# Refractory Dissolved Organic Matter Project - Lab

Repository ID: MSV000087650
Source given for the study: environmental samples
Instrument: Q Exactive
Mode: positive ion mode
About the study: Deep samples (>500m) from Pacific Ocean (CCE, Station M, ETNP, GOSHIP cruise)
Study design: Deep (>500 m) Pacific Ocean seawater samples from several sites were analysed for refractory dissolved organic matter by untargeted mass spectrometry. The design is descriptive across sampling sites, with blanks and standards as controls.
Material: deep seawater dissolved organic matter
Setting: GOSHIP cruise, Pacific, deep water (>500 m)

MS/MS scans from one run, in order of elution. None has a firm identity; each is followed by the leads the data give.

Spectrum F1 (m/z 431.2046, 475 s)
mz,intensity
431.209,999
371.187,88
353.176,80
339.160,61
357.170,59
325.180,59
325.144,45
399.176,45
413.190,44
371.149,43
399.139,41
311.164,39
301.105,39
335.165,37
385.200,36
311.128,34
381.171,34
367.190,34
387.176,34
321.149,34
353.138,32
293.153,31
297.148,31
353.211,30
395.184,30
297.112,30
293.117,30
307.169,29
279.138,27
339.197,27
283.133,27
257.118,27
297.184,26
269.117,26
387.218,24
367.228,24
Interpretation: Precursor loses CH4O to 399.176, 2 H2O to 395.184. No formula scored well. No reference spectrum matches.

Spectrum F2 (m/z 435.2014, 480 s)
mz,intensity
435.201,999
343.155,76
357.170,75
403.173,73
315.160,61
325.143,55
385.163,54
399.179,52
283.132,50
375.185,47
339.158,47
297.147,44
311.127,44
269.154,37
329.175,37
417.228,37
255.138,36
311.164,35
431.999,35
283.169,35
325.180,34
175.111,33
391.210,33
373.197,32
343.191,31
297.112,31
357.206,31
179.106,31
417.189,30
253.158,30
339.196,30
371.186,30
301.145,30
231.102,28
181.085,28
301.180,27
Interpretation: Ion formula probably C23H31O8+. A better scan would help confirm this.

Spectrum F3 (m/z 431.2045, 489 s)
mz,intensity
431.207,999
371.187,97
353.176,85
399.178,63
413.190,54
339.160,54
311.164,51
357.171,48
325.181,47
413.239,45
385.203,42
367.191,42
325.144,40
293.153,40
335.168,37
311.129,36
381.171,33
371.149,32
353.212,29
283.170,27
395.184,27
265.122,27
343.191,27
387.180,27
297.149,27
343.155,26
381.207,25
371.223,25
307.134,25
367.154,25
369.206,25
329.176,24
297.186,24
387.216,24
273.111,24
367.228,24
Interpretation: Composition C24H31O7+; not identified further. A better scan would help confirm this.

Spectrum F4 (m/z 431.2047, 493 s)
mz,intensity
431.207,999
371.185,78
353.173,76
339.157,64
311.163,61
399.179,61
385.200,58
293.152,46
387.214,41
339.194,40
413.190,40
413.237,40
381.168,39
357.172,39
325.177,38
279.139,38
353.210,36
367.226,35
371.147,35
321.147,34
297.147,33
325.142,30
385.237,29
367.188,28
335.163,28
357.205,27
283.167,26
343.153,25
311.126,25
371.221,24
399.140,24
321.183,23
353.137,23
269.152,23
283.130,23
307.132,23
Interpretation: Precursor loses CH4O to 399.179, CO2 to 387.214, CH2O2 + H2O to 367.188, C6H10O5 to 269.152. Candidate ion formulas, none certain: C24H31O7+, score 0.89. The first would be C24H30O7 as [M+H]+. If C24H31O7+: assigned ions: 399.179 C23H27O6+, 387.214 C23H31O5+, 385.200 C23H29O5+, 381.168 C23H25O5+, 371.185 C22H27O5+, 371.147 C21H23O6+, 367.188 C23H27O4+, 357.205 C22H29O4+, 353.210 C23H29O3+, 353.173 C22H25O4+, 353.137 C21H21O5+, 339.194 C22H27O3+, 339.157 C21H23O4+, 335.163 C22H23O3+, 325.177 C21H25O3+, 325.142 C20H21O4+, 321.183 C22H25O2+, 321.147 C21H21O3+, 311.163 C20H23O3+, 311.126 C19H19O4+, 297.147 C19H21O3+, 293.152 C20H21O2+, 269.152 C18H21O2+. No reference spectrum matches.

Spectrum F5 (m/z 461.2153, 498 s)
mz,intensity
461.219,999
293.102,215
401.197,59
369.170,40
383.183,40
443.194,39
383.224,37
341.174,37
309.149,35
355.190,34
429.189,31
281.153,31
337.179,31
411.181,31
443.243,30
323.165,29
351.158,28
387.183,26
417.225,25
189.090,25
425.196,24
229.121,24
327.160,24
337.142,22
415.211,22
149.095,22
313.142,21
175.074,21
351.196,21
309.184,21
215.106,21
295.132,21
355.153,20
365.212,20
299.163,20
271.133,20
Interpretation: Precursor loses CH4O to 429.189, CO2 to 417.225, C6H12O6 to 281.153. By mass alone: 149.095 C10H13O+. No formula scored well. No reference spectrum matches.

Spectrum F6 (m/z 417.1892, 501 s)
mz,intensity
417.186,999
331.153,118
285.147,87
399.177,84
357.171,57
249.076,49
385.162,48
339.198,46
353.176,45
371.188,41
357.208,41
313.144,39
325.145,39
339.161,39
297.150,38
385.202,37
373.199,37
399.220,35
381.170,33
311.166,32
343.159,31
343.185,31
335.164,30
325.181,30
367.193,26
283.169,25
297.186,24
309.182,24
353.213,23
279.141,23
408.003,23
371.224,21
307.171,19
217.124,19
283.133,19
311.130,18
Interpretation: Precursor loses H2O to 399.177, CH4O to 385.162, CO2 to 373.199, C5H8O4 to 285.147. No formula scored well. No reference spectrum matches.

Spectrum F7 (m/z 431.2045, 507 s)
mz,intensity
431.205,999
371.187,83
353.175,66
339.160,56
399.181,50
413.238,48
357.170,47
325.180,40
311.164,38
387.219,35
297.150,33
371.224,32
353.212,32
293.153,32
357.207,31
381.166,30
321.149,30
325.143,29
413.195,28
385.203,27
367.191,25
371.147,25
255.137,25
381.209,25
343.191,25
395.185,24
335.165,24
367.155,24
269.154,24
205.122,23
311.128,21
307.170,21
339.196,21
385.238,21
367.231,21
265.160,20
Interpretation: Composition C24H31O7+; not identified further. A better scan would help confirm this.

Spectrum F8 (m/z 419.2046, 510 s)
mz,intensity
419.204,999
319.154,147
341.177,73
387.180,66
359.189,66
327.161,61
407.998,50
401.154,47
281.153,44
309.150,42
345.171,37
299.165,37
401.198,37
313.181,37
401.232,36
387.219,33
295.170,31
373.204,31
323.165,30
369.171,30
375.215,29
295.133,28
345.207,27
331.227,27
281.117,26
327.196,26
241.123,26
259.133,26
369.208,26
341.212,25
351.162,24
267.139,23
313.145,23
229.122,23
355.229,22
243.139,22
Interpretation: Composition C23H31O7+; not identified further. A better scan would help confirm this.

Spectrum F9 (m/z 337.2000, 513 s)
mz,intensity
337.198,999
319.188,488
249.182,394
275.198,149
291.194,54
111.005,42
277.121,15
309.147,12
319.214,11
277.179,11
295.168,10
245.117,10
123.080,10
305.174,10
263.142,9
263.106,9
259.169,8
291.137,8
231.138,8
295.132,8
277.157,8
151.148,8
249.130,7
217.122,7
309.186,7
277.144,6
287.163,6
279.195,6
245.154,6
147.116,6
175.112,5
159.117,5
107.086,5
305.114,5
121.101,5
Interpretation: Precursor loses H2O to 319.188, CH2O2 to 291.194. No formula scored well. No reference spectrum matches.

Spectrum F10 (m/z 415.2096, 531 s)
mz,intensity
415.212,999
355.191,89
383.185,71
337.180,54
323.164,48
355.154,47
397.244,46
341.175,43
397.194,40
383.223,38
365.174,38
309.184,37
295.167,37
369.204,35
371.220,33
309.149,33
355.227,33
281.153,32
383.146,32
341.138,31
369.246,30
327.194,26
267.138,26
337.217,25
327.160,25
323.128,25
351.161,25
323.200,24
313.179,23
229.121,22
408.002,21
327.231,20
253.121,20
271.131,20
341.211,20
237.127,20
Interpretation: Ion formula probably C24H31O6+. A better scan would help confirm this.

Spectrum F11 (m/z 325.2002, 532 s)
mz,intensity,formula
167.070,999,C9H11O3+
153.054,668,C8H9O3+
269.137,507,C14H21O5+ (loss of C4H8)
237.110,403,C13H17O4+ (loss of C5H12O)
193.085,342,C11H13O3+
183.065,286,C9H11O4+
223.131,284,C13H19O3+
239.126,265,C13H19O4+ (loss of C5H10O)
275.163,258,C17H23O3+ (loss of CH6O2)
293.175,252,
57.069,230,C4H9+
279.194,214,C17H27O3+ (loss of CH2O2)
135.044,196,C8H7O2+
225.110,147,C12H17O4+
209.116,133,C12H17O3+
179.106,132,C11H15O2+
265.159,130,
165.090,130,C10H13O2+
191.106,125,C12H15O2+
265.122,124,
139.075,113,C8H11O2+
107.048,99,C7H7O+
219.101,95,
307.168,95,
79.054,83,C6H7+
149.095,81,C10H13O+
297.183,79,
265.179,79,C16H25O3+ (loss of C2H4O2)
247.168,76,C16H23O2+ (loss of C2H6O3)
283.134,69,
193.120,69,
185.081,69,C9H13O4+
233.116,65,
163.112,64,C11H15O+
307.131,61,
279.137,57,
Interpretation: Ion C18H29O5+, likely [M+H]+ of C18H28O5; structure open. Confidence 0.84.

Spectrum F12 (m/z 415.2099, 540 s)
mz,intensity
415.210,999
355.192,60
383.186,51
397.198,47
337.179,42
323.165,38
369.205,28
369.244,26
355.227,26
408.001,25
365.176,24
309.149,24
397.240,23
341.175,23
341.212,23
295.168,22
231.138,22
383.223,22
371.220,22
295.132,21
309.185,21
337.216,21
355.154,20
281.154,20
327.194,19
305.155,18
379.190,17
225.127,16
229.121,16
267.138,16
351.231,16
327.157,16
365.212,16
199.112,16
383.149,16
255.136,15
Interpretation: Precursor loses H2O to 397.198, CO2 to 371.220, CH2O2 to 369.205. No formula scored well. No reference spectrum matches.

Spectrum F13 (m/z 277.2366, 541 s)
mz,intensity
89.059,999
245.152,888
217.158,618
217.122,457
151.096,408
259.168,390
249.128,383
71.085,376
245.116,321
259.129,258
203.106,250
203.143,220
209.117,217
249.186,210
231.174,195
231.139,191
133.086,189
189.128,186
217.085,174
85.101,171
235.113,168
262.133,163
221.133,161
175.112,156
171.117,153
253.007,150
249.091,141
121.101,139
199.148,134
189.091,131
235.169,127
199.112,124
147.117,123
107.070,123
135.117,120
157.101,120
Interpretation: Composition C15H33O4+; not identified further. A better scan would help confirm this.

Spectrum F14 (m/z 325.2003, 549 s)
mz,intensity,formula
237.111,999,C13H17O4+ (loss of C5H12O)
209.117,488,C12H17O3+
269.138,151,C14H21O5+ (loss of C4H8)
238.115,75,
293.174,38,
210.120,32,
251.126,28,
181.049,24,
270.141,13,
115.038,12,
265.179,12,
Interpretation: Ion C18H29O5+, likely [M+H]+ of C18H28O5; structure open. Confidence 0.82.

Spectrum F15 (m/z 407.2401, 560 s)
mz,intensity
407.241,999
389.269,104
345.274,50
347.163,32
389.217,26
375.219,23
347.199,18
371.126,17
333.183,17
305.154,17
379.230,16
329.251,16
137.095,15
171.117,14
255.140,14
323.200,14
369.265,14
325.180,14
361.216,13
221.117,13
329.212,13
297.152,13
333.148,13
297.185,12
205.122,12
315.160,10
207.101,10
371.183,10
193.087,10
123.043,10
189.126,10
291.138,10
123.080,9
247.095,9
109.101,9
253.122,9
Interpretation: By mass alone: 137.095 C9H13O+, 123.080 C8H11O+, 123.043 C7H7O2+, 109.101 C8H13+. No formula scored well. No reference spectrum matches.

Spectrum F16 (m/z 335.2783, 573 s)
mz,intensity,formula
89.059,999,
133.085,655,
195.122,313,C8H19O5+
85.101,218,C6H13+
71.085,180,C5H11+
303.195,172,
107.070,154,C4H11O3+
151.096,104,C6H15O4+
275.201,81,
57.070,77,C4H9+
317.210,72,
177.112,71,
130.086,45,
257.190,45,
275.141,45,
307.169,44,
293.154,43,
83.085,40,
229.123,38,
209.116,38,
227.127,35,
289.217,35,
243.138,34,
299.201,31,
163.112,30,
285.186,28,
189.126,28,
109.101,28,
261.126,28,
123.117,24,
229.158,23,
187.112,22,
99.117,22,
293.117,17,
313.223,17,
163.148,17,
Interpretation: Tentatively 2-[2-[2-(2-decoxyethoxy)ethoxy]ethoxy]ethanol, CCCCCCCCCCOCCOCCOCCOCCO or a related isomer (C18H38O5, [M+H]+). Likely class: Organooxygen compounds. Confidence 0.66.
Possible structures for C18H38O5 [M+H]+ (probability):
  0.66 2-[2-[2-(2-decoxyethoxy)ethoxy]ethoxy]ethanol, CCCCCCCCCCOCCOCCOCCOCCO
  0.34 other
